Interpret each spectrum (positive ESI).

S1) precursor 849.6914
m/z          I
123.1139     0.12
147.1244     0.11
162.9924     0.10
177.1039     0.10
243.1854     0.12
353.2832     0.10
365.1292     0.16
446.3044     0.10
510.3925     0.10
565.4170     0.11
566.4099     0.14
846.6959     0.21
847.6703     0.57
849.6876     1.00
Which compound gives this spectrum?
By mass alone: 147.1244 C5H15N4O+. No confident formula. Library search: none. Retention 12.4 min.

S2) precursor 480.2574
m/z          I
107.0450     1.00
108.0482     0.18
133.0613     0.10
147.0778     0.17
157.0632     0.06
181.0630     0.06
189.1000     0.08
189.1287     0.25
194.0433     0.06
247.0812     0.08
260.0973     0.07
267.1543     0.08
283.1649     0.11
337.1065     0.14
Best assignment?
The ion is C25H38NO8+. Much of the strong signal is not assigned to this ion. Retention 4.5 min.

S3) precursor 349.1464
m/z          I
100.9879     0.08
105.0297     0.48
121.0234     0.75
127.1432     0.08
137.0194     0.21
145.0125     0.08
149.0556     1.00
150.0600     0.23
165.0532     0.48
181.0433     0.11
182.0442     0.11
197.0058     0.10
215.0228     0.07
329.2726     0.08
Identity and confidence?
Tentative composition C18H22NO6+. What was isolated is the M+1 isotope of that ion. Retention 5.6 min.

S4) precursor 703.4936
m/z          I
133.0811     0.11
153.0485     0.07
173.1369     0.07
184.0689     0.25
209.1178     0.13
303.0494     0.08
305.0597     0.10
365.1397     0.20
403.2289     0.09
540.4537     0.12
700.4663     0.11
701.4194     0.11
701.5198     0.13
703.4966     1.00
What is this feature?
Tentative composition C36H72NaO11+. This ion alone may not settle the call. Retention 9.3 min.

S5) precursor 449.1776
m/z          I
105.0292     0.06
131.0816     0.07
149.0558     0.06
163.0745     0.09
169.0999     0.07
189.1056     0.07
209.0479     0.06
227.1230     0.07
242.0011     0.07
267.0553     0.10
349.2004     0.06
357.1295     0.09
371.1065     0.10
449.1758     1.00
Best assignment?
Tentative composition C21H30NaO9+. This scan alone may not settle the call. Retention 5.2 min.

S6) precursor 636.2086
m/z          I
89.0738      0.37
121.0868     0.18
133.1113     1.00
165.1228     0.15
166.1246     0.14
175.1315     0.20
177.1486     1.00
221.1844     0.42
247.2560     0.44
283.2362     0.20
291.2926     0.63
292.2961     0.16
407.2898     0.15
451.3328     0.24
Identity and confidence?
By mass alone: 165.1228 C6H17N2O3+. No confident formula. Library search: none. Retention 6.7 min.

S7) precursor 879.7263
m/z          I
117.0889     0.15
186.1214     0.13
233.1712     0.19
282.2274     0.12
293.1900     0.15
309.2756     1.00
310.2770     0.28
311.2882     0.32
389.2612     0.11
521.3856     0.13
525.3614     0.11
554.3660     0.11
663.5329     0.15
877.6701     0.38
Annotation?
Tentative composition C56H96NO6+. What was isolated is the M+1 isotope of that ion. Retention 13.0 min.

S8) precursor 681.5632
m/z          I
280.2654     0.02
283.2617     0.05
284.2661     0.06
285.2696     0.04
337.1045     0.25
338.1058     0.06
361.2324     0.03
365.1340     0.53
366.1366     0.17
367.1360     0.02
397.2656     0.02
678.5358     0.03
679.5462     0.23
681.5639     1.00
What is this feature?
Tentative composition C41H77O7+. This ion alone may not settle the call. Retention 11.2 min.

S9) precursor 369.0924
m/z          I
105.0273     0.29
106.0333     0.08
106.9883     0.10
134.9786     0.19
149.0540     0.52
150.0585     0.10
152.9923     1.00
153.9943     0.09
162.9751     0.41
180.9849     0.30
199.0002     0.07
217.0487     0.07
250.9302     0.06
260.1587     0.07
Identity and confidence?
Tentative composition C18H18NaO7+. This scan alone may not settle the call. Much of the strong signal is not assigned to this ion. Retention 6.0 min.

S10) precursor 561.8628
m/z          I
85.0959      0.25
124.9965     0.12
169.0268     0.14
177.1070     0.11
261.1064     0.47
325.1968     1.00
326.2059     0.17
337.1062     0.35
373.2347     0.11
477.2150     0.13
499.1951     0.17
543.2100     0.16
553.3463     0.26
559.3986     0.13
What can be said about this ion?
No confident formula. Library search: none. Retention 8.1 min.

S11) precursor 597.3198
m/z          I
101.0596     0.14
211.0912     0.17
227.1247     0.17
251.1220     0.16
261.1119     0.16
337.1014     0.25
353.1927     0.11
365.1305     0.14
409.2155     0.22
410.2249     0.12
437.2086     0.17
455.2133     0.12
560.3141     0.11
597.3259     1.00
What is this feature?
Tentative composition C29H50NaO11+. This scan alone may not settle the call. Retention 6.0 min.

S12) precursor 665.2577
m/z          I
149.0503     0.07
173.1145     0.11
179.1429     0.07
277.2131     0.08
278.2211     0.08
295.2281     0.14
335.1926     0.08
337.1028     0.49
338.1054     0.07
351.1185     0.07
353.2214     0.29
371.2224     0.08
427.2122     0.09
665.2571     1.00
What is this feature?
Tentative composition C34H42NaO12+. This ion alone may not settle the call. Retention 4.9 min.
Peak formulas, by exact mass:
  665.2571 C34H42NaO12+ precursor
  427.2122 C25H31O6+
  371.2224 C23H31O4+
  351.1185 C19H20NaO5+
  337.1028 C18H18NaO5+
  277.2131 C16H30NaO2+
  179.1429 C12H19O+

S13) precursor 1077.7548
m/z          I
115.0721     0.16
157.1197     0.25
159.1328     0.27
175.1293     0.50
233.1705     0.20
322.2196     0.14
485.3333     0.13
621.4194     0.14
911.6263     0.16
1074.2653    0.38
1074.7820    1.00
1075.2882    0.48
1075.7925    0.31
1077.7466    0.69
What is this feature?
No confident formula. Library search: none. Retention 9.9 min.

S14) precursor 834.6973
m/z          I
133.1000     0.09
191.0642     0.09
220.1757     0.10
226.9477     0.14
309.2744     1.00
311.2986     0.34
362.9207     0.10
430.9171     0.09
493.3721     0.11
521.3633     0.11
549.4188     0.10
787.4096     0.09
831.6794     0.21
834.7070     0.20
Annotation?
By mass alone: 133.1000 C10H13+. No confident formula. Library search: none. Retention 13.0 min.

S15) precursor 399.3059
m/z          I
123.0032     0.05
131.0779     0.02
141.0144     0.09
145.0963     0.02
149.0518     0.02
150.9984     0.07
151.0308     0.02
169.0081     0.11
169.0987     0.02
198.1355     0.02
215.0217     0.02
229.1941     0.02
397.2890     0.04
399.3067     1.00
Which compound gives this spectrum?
By mass alone: 145.0963 C6H13N2O2+. No confident formula. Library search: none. Retention 7.5 min.

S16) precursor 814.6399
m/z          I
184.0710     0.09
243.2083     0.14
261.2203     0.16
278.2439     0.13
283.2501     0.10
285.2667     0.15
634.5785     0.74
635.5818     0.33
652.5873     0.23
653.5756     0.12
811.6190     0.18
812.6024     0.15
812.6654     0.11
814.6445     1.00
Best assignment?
Losses from the precursor: C6H10O5 to 652.5873, C6H12O6 to 634.5785. No confident formula. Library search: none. Retention 10.5 min.

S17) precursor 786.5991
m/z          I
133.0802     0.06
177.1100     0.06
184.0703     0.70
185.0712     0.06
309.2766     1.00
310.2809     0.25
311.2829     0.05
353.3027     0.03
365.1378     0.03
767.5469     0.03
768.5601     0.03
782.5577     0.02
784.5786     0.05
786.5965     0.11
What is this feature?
The ion is C44H85NO8P+. This scan alone may not settle the call. Retention 8.6 min.
Peak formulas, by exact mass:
  786.5965 C44H85NO8P+ precursor
  309.2766 C20H37O2+

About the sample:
Instrument: maXis
Study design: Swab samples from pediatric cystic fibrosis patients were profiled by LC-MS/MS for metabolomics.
Run details: run type: blank; method: maXis LC-MS/MS
Data set: Pediatric CF samples
Keywords: Cystic fibrosis, pediatric
Repository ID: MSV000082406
